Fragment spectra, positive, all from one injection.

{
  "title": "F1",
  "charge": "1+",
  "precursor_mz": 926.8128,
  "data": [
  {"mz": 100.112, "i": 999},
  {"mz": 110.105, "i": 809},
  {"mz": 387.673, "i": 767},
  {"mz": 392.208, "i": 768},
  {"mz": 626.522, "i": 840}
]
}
Ion formula probably C57H109NNaO6+. Another ion of the same compound would help confirm this. RT = 20.8 min Collision energy 30.

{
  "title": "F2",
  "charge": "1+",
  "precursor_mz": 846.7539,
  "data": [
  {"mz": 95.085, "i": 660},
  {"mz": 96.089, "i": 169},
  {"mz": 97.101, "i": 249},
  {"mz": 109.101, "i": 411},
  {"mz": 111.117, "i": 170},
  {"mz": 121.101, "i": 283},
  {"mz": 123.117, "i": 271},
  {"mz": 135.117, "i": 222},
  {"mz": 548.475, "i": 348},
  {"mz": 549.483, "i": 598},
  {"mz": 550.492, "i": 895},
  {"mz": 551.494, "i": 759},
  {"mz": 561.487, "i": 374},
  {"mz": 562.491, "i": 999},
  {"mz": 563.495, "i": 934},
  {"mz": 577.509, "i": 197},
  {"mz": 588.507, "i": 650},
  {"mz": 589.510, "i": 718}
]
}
The ion is C53H100NO6+. RT = 20.8 min Collision energy 30.

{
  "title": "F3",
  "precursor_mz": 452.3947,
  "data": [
  {"mz": 67.086, "i": 315},
  {"mz": 88.112, "i": 680},
  {"mz": 89.060, "i": 999},
  {"mz": 108.977, "i": 338},
  {"mz": 133.086, "i": 837},
  {"mz": 170.866, "i": 341},
  {"mz": 207.200, "i": 354},
  {"mz": 239.149, "i": 731, "ann": "C10H23O6+"},
  {"mz": 240.882, "i": 361},
  {"mz": 300.178, "i": 432},
  {"mz": 354.215, "i": 341},
  {"mz": 364.169, "i": 331}
]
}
Ion formula probably C24H54NO6+. A better scan would help confirm this. RT = 20.8 min Collision energy 30.

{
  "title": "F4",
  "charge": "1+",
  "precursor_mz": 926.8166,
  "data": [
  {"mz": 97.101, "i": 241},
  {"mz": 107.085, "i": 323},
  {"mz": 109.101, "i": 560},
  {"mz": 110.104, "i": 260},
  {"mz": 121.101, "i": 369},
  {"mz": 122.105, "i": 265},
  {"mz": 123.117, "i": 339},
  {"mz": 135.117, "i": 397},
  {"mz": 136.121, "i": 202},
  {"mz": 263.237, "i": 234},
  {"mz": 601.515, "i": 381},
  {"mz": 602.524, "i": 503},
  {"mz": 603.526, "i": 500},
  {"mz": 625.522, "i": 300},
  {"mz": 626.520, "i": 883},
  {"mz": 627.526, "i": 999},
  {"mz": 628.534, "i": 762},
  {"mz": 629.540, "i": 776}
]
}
The ion is C59H108NO6+. RT = 20.8 min Collision energy 30.

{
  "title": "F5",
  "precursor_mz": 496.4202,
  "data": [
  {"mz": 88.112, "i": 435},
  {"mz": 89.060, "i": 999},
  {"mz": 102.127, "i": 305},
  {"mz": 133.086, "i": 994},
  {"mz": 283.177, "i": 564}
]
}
Ion formula probably C26H58NO7+. A better scan would help confirm this. RT = 20.8 min Collision energy 30.

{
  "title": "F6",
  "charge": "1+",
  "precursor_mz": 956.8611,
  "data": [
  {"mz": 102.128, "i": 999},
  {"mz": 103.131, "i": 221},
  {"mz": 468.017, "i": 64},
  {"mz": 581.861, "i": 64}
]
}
Ion formula probably C61H114NO6+. A better scan would help confirm this. RT = 20.7 min Collision energy 30.

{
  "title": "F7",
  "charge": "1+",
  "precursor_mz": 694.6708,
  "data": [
  {"mz": 74.017, "i": 236},
  {"mz": 83.085, "i": 571, "ann": "C6H11+"},
  {"mz": 85.101, "i": 348, "ann": "C6H13+"},
  {"mz": 97.101, "i": 809, "ann": "C7H13+"},
  {"mz": 98.112, "i": 270},
  {"mz": 136.148, "i": 245},
  {"mz": 203.132, "i": 234},
  {"mz": 295.134, "i": 243},
  {"mz": 349.855, "i": 253},
  {"mz": 598.326, "i": 266},
  {"mz": 617.622, "i": 999, "ann": "C42H81O2+ (loss of C2H7NO2)"}
]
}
Ion formula probably C44H88NO4+. RT = 20.8 min Collision energy 30.

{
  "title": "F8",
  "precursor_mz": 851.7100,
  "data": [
  {"mz": 95.085, "i": 39, "ann": "C7H11+"},
  {"mz": 552.488, "i": 49},
  {"mz": 571.483, "i": 47},
  {"mz": 583.472, "i": 59, "ann": "C38H63O4+"},
  {"mz": 587.508, "i": 45},
  {"mz": 609.488, "i": 39},
  {"mz": 851.708, "i": 999, "ann": "C53H96NaO6+ (precursor)"}
]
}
Ion formula probably C53H96NaO6+. RT = 20.8 min Collision energy 30.

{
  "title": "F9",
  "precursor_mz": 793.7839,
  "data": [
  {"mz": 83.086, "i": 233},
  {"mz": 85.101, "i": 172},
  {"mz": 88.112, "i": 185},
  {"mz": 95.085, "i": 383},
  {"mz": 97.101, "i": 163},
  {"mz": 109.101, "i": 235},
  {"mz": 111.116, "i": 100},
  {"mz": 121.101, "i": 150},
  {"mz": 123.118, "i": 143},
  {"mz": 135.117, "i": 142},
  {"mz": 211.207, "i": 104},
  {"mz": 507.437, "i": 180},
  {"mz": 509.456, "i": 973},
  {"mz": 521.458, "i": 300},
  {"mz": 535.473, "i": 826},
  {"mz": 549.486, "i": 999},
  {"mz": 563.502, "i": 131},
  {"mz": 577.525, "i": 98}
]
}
Ion formula probably C51H102NO4+. The selected precursor is its M+1 isotope peak. RT = 20.8 min Collision energy 30.

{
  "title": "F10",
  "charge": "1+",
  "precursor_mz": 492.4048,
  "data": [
  {"mz": 88.112, "i": 56, "ann": "C5H14N+"},
  {"mz": 90.964, "i": 24},
  {"mz": 102.128, "i": 999, "ann": "C6H16N+"},
  {"mz": 103.131, "i": 34},
  {"mz": 131.047, "i": 27},
  {"mz": 178.101, "i": 25}
]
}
Ion formula probably C30H54NO4+. RT = 20.8 min Collision energy 30.

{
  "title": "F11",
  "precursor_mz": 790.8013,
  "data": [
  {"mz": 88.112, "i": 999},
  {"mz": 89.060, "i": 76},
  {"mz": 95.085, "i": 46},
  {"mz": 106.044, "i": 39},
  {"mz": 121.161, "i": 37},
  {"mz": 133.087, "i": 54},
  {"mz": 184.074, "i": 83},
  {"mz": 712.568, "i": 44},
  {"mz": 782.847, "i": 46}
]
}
Fragments with one fitting formula: 89.060 C4H9O2+, 88.112 C5H14N+. RT = 20.8 min Collision energy 30.

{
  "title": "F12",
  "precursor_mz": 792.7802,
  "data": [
  {"mz": 88.112, "i": 999},
  {"mz": 109.101, "i": 163, "ann": "C8H13+"},
  {"mz": 184.072, "i": 172},
  {"mz": 550.500, "i": 318},
  {"mz": 690.129, "i": 154}
]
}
Ion formula probably C51H102NO4+. RT = 20.8 min Collision energy 30.

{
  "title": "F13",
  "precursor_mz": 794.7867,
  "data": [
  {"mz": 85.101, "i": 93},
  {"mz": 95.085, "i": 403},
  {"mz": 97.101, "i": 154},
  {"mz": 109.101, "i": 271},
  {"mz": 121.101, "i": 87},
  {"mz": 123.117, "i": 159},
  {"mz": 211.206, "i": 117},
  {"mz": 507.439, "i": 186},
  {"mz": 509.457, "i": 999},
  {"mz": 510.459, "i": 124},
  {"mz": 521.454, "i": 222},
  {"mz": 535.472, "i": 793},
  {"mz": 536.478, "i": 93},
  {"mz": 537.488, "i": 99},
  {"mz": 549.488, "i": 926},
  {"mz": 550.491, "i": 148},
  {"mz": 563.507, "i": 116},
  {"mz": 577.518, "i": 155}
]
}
Ion formula probably C51H102NO4+. The selected precursor is its M+2 isotope peak. RT = 20.8 min Collision energy 30.

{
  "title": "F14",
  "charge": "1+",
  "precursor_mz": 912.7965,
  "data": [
  {"mz": 105.070, "i": 470, "ann": "C8H9+"},
  {"mz": 107.086, "i": 371, "ann": "C8H11+"},
  {"mz": 109.102, "i": 505, "ann": "C8H13+"},
  {"mz": 121.101, "i": 732, "ann": "C9H13+"},
  {"mz": 135.118, "i": 440, "ann": "C10H15+"},
  {"mz": 322.185, "i": 386},
  {"mz": 593.542, "i": 999},
  {"mz": 613.506, "i": 676},
  {"mz": 614.510, "i": 802, "ann": "C37H69NNaO4+"},
  {"mz": 626.534, "i": 650},
  {"mz": 627.521, "i": 516},
  {"mz": 629.545, "i": 460, "ann": "C39H74NaO4+"},
  {"mz": 741.568, "i": 418},
  {"mz": 854.958, "i": 519}
]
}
Ion formula probably C56H107NNaO6+. Another ion of the same compound would help confirm this. RT = 20.8 min Collision energy 30.

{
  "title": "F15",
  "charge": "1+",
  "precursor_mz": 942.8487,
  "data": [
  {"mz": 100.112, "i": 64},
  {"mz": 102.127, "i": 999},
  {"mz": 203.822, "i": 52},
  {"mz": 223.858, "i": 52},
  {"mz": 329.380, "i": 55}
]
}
Ion formula probably C60H112NO6+. Likely class: Glycerolipids. RT = 20.8 min Collision energy 30.

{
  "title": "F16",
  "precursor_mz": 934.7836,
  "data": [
  {"mz": 102.127, "i": 999},
  {"mz": 103.131, "i": 208},
  {"mz": 106.085, "i": 110},
  {"mz": 109.101, "i": 112, "ann": "C8H13+"},
  {"mz": 261.293, "i": 116},
  {"mz": 615.537, "i": 177, "ann": "C43H69NO+•"}
]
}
Ion formula probably C60H104NO6+. A better scan would help confirm this. RT = 20.8 min Collision energy 30.

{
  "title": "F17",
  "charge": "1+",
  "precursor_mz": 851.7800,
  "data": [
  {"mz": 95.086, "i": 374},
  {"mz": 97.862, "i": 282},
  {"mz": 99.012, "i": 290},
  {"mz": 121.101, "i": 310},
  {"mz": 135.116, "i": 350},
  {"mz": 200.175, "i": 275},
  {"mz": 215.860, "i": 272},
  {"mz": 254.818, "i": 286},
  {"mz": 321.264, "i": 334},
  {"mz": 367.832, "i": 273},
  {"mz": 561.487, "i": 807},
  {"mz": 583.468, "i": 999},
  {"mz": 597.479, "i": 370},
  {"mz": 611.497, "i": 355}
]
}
Ion formula probably C52H103N2O6+. Another ion of the same compound would help confirm this. RT = 20.8 min Collision energy 30.

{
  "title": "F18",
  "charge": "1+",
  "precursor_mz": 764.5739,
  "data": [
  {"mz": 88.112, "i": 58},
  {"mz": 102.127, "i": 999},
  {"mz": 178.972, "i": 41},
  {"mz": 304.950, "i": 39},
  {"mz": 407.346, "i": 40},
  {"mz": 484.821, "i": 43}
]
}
Fragments with one fitting formula: 102.127 C6H16N+, 88.112 C5H14N+. RT = 20.8 min Collision energy 30.

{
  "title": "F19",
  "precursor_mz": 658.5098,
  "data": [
  {"mz": 89.059, "i": 999, "ann": "C4H9O2+"},
  {"mz": 133.086, "i": 909, "ann": "C6H13O3+"},
  {"mz": 177.112, "i": 286, "ann": "C8H17O4+"},
  {"mz": 201.199, "i": 141},
  {"mz": 281.912, "i": 126}
]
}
Ion C33H72NO11+, likely [M+NH4]+ of C33H68O11; structure open. Likely class: Organooxygen compounds. RT = 20.8 min Collision energy 30.
Structure candidates for C33H68O11 [M+NH4]+, most likely first: C13-Alcohol-10-ethoxylate, CCCCCCCCCCCCCOCCOCCOCCOCCOCCOCCOCCOCCOCCOCCO (0.18); none of these (0.82)

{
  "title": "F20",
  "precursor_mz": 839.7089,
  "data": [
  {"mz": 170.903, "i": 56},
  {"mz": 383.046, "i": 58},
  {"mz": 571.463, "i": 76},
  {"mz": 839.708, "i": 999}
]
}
Ion formula probably C52H96NaO6+. A better scan would help confirm this. The spectrum may be mixed. RT = 20.8 min Collision energy 30.

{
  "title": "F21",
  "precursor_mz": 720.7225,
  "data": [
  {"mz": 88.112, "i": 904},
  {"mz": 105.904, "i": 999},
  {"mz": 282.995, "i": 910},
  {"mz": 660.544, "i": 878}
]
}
Ion formula probably C47H94NO3+. A better scan would help confirm this. Much of the strong signal is not assigned to this ion. RT = 20.8 min Collision energy 30.

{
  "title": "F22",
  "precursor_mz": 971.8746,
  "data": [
  {"mz": 102.127, "i": 999, "ann": "C6H16N+"},
  {"mz": 147.116, "i": 161, "ann": "C11H15+"},
  {"mz": 369.335, "i": 180, "ann": "C23H45O3+"},
  {"mz": 598.067, "i": 190}
]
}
Ion formula probably C61H115N2O6+. Another ion of the same compound would help confirm this. RT = 20.8 min Collision energy 30.

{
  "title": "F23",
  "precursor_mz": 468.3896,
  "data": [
  {"mz": 87.046, "i": 260},
  {"mz": 88.112, "i": 545},
  {"mz": 89.060, "i": 999},
  {"mz": 102.128, "i": 331},
  {"mz": 133.086, "i": 992},
  {"mz": 177.112, "i": 316},
  {"mz": 283.176, "i": 453, "ann": "C12H27O7+ (loss of C12H27N)"},
  {"mz": 310.012, "i": 280},
  {"mz": 351.005, "i": 297}
]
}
Ion formula probably C24H54NO7+. RT = 20.8 min Collision energy 30.

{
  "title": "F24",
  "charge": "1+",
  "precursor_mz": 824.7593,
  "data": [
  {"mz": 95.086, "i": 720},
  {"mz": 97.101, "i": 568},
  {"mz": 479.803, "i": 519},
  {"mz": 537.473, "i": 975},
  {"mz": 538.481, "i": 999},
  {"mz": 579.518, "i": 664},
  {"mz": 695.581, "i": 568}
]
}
Ion formula probably C51H100NO6+. The selected precursor is its M+2 isotope peak. RT = 20.8 min Collision energy 30.

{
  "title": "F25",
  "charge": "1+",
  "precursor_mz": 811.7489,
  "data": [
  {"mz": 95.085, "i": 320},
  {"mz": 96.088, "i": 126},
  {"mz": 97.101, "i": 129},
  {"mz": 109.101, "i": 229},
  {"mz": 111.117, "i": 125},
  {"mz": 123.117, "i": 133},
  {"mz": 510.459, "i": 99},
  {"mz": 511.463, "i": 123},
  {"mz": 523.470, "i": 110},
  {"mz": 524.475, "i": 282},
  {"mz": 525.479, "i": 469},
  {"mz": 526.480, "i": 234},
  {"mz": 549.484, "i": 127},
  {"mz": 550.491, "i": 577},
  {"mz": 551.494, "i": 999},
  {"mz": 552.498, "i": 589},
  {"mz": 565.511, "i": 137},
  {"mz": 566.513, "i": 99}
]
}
The ion is C49H99N2O6+. Another ion of the same compound would help confirm this. RT = 20.8 min Collision energy 30.

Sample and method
Source: Caenorhabditis elegans
Mass spectrometer: Thermo Orbitrap ID-X Tribrid
Study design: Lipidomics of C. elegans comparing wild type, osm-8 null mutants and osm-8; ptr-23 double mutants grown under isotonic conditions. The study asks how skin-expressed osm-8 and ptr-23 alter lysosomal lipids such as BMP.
Genotype: wild type
Medium: NGM plates with OP50, 51 mM NaCl
Time: day 1 adult
Material: whole worms (day 1 adults)
Method: positive mode lipidomics, C18
Title: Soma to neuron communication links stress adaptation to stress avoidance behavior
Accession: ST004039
